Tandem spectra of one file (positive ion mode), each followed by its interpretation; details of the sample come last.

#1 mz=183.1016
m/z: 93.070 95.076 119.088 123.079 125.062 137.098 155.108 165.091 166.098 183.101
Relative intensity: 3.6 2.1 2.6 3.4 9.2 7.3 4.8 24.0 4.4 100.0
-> Likely formula C10H14O3 ([M+H]+, ion C10H15O3+). A better scan would help confirm this. Retention time: 2.0 min.
Peak assignments: 93.070 C7H9+ (C3H6O3 lost); 123.079 C8H11O+ (C2H4O2 lost); 137.098 C9H13O+ (CH2O2 lost); 155.108 C9H15O2+ (CO lost); 165.091 C10H13O2+ (H2O lost); 183.101 C10H15O3+ (precursor)

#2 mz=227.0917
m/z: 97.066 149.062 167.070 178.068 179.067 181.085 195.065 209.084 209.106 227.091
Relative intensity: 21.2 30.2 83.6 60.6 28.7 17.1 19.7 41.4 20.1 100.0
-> Ion formula probably C11H15O5+. Possibly formed in the source. Retention time: 2.3 min.

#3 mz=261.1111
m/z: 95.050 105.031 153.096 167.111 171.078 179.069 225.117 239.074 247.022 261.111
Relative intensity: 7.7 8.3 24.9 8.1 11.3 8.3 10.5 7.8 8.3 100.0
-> Ion formula probably C13H18NaO4+. This ion alone may not settle the call. Retention time: 2.0 min.

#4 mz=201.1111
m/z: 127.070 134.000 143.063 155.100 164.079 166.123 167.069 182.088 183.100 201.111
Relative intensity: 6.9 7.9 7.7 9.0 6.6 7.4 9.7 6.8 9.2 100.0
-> Ion formula probably C10H17O4+. A better scan would help confirm this. Retention time: 2.0 min.

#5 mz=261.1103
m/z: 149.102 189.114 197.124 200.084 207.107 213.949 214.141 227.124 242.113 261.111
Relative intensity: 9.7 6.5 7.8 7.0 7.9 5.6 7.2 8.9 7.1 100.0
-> Ion formula probably C13H18NaO4+. This ion alone may not settle the call. Retention time: 2.2 min.

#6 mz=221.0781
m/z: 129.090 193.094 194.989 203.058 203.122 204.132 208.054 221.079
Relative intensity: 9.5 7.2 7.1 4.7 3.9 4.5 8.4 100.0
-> Ion formula probably C10H14NaO4+. This ion alone may not settle the call. Retention time: 2.3 min.

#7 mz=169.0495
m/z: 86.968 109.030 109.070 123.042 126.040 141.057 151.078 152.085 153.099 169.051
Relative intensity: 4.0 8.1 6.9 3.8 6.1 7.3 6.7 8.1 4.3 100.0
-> Ion formula C8H9O4+; adduct and structure open. A better scan would help confirm this. Retention time: 2.0 min.

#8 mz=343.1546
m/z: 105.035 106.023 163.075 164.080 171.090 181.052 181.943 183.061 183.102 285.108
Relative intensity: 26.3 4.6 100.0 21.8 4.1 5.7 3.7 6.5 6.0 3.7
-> Tentatively Di(propylene glycol) dibenzoate, CC(COCC(C)OC(=O)c1ccccc1)OC(=O)c1ccccc1 (C20H22O5, [M+H]+). A better scan would help confirm this. Retention time: 2.1 min.
Peak assignments: 105.035 C7H5O+; 163.075 C10H11O2+; 183.102 C10H15O3+
Chance of each structure for C20H22O5 [M+H]+: Di(propylene glycol) dibenzoate, CC(COCC(C)OC(=O)c1ccccc1)OC(=O)c1ccccc1 (0.50); 3-(3-benzoyloxypropoxy)propyl benzoate, O=C(OCCCOCCCOC(=O)c1ccccc1)c1ccccc1 (0.07); 2-(2-benzoyloxypropoxy)propyl benzoate, CC(COC(=O)c1ccccc1)OCC(C)OC(=O)c1ccccc1 (0.06); none of these (0.37)

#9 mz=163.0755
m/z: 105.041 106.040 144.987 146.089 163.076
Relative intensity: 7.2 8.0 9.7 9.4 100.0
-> Ion formula probably C10H11O2+. A better scan would help confirm this. Retention time: 2.1 min.

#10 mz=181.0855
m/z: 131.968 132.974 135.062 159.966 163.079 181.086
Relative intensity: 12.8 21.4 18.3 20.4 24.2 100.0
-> Ion formula probably C10H13O3+. Retention time: 2.1 min.

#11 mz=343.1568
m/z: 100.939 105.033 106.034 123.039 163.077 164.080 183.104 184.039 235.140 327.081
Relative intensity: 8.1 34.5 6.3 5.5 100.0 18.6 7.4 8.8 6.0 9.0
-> [M+H]+ of C20H22O5; a weak lead is Di(propylene glycol) dibenzoate, CC(COCC(C)OC(=O)c1ccccc1)OC(=O)c1ccccc1 or something close to it. A better scan would help confirm this. Retention time: 2.1 min.
Peak assignments: 105.033 C7H5O+; 163.077 C10H11O2+; 183.104 C10H15O3+
Chance of each structure for C20H22O5 [M+H]+: Di(propylene glycol) dibenzoate, CC(COCC(C)OC(=O)c1ccccc1)OC(=O)c1ccccc1 (0.35); 2-(2-benzoyloxypropoxy)propyl benzoate, CC(COC(=O)c1ccccc1)OCC(C)OC(=O)c1ccccc1 (0.08); 3-(3-benzoyloxypropoxy)propyl benzoate, O=C(OCCCOCCCOC(=O)c1ccccc1)c1ccccc1 (0.05); none of these (0.52)

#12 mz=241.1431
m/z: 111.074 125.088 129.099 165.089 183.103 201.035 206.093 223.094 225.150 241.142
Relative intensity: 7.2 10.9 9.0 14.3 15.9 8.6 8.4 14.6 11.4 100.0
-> Ion formula probably C13H21O4+. This ion alone may not settle the call. Retention time: 2.2 min.

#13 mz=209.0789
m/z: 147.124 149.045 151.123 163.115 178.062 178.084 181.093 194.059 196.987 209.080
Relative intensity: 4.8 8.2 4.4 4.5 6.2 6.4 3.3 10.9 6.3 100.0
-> Ion formula probably C11H13O4+. A better scan would help confirm this. Retention time: 2.3 min.

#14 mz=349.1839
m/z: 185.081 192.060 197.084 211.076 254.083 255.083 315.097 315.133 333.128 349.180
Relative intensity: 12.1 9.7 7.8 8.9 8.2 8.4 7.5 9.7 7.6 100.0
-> Ion formula probably C14H30NaO8+. This ion alone may not settle the call. Retention time: 2.3 min.

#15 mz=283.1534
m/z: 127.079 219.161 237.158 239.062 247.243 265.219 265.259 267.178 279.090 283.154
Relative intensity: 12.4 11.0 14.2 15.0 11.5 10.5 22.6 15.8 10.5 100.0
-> Ion formula probably C15H23O5+. A better scan would help confirm this. Some main peaks are unassigned, so the spectrum may be mixed. Retention time: 2.2 min.

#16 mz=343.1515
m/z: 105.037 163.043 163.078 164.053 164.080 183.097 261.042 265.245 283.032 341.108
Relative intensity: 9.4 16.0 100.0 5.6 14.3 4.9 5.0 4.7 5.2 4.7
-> Ion formula C20H23O5+; adduct and structure open. A better scan would help confirm this. Some main peaks are unassigned, so the spectrum may be mixed. Retention time: 2.0 min.

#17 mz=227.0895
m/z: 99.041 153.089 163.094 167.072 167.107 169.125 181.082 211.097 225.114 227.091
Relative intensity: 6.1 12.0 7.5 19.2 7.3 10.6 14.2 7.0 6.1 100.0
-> Ion formula probably C11H15O5+. A better scan would help confirm this. Retention time: 2.2 min.

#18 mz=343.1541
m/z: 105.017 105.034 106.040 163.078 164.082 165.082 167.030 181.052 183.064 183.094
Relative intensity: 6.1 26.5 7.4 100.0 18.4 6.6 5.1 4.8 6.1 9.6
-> Ion formula C20H23O5+; adduct and structure open. A better scan would help confirm this. Some main peaks are unassigned, so the spectrum may be mixed. Retention time: 2.1 min.

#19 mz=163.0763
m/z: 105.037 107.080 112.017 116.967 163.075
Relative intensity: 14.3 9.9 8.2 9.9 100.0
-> Ion formula probably C10H11O2+. A better scan would help confirm this. Retention time: 2.1 min.

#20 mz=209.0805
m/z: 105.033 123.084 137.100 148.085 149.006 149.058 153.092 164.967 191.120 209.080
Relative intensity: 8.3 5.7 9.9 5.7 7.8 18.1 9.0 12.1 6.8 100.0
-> Ion formula C11H13O4+; adduct and structure open. A better scan would help confirm this. Retention time: 2.2 min.

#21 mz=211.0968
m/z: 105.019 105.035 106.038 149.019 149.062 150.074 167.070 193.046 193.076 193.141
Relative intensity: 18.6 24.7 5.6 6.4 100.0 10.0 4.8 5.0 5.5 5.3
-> Likely 2-(2-Hydroxyethoxy)ethyl benzoate, O=C(OCCOCCO)c1ccccc1 (C11H14O4, [M+H]+). Likely class: Benzene and substituted derivatives. Retention time: 2.0 min.
Peak assignments: 105.019 C3H5O4+; 105.035 C7H5O+ benzoyl; 149.062 C9H9O2+ (C2H6O2 lost); 167.070 C9H11O3+ (C2H4O lost)
Chance of each structure for C11H14O4 [M+H]+: 2-(2-Hydroxyethoxy)ethyl benzoate, O=C(OCCOCCO)c1ccccc1 (0.79); none of these (0.21)

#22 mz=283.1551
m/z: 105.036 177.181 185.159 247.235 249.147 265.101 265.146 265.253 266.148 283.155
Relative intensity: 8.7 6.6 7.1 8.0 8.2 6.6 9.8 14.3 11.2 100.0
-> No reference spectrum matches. Formula: undetermined. Neutral losses: H2O to 265.146. Retention time: 2.1 min.

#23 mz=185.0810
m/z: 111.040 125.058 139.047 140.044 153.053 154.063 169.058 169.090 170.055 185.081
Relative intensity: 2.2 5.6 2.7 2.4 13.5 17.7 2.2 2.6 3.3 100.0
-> Likely 3,4,5-Trimethoxyphenol, COc1cc(O)cc(OC)c1OC or a close isomer (C9H12O4, [M+H]+). Likely class: Phenols. A better scan would help confirm this. Retention time: 2.3 min.
Peak assignments: 125.058 C7H9O2+ (C2H4O2 lost); 153.053 C8H9O3+ (CH4O lost); 185.081 C9H13O4+ (precursor)
Chance of each structure for C9H12O4 [M+H]+: 3,4,5-Trimethoxyphenol, COc1cc(O)cc(OC)c1OC (0.21); 2,4,5-trimethoxyphenol, COc1cc(OC)c(OC)cc1O (0.05); 2,3,5-trimethoxyphenol, COc1cc(O)c(OC)c(OC)c1 (0.04); none of these (0.70)

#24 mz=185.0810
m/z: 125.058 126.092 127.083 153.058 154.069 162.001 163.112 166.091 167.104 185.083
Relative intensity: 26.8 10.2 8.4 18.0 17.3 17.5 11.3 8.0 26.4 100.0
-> Ion formula C9H13O4+; adduct and structure open. A better scan would help confirm this. Retention time: 2.3 min.

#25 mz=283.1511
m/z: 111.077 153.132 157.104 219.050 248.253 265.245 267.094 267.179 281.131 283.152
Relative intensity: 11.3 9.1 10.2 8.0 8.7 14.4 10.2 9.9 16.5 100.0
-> Ion formula probably C15H23O5+. A better scan would help confirm this. Retention time: 2.2 min.

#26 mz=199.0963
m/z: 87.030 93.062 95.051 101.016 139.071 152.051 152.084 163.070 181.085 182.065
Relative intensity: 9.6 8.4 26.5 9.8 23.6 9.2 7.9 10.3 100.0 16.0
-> Ion formula probably C10H15O4+. Retention time: 2.2 min.
Peak assignments: 181.085 C10H13O3+ (H2O lost)
Chance of each structure for C10H14O4 [M+H]+: Cephalosporolide F, CC1CCC2(CC3OC(=O)CC3O2)O1 (0.05); 6-Hydroxyramulosin, CC1CC2CC(O)CC(O)=C2C(=O)O1 (0.04); 2-butyl-4-(hydroxymethyl)uran-3-carboxylic acid, CCCCc1occ(CO)c1C(=O)O (0.03); none of these (0.88)

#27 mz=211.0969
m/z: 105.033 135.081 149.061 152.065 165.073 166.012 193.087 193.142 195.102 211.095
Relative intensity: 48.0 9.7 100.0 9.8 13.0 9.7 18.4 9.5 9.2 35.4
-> Likely formula C11H14O4 ([M+H]+, ion C11H15O4+). Retention time: 2.1 min.
Peak assignments: 105.033 C7H5O+; 135.081 C9H11O+ (C2H4O3 lost); 149.061 C9H9O2+ (C2H6O2 lost); 193.087 C11H13O3+ (H2O lost); 211.095 C11H15O4+ (precursor)
Chance of each structure for C11H14O4 [M+H]+: 2-(2-Hydroxyethoxy)ethyl benzoate, O=C(OCCOCCO)c1ccccc1 (0.36); none of these (0.64)

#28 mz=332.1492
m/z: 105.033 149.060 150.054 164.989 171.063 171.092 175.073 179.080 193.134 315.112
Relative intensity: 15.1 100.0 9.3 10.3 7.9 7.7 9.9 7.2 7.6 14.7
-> Ion formula probably C18H22NO5+. Retention time: 2.1 min.
Peak assignments: 105.033 C7H5O+; 149.060 C9H9O2+; 150.054 C8H8NO2+; 171.063 C8H11O4+

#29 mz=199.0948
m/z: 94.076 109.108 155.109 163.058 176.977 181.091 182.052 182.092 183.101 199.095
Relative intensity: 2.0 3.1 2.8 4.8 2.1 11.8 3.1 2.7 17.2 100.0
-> Ion formula probably C10H15O4+. A better scan would help confirm this. Retention time: 1.9 min.

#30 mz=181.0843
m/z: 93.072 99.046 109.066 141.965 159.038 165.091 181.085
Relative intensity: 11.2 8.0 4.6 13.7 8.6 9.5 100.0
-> Ion formula probably C10H13O3+. A better scan would help confirm this. Retention time: 2.1 min.

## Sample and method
Sample origin: Homo sapiens
MS platform: maXis
Treatment: decomposition of donor body outdoors
Method: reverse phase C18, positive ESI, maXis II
Material: skin swab
Extract: 80% methanol
Clinical group: deceased
Data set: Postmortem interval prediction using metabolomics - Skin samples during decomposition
